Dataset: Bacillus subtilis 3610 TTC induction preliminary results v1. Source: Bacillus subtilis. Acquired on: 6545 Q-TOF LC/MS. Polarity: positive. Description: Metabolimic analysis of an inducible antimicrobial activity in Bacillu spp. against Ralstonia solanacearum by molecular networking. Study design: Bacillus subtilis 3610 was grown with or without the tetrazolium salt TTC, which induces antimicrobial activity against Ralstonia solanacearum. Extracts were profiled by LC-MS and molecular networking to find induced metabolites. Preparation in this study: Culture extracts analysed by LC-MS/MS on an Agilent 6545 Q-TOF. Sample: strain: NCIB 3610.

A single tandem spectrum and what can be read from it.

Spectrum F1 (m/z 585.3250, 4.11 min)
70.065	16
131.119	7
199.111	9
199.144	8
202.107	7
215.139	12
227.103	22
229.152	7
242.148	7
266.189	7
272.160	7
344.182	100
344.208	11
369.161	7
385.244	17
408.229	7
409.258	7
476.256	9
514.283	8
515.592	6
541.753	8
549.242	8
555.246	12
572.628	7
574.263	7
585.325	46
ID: Best ion formula, uncertain: C26H45N6O9+. This spectrum alone may not be enough to confirm it. Confidence 0.59.
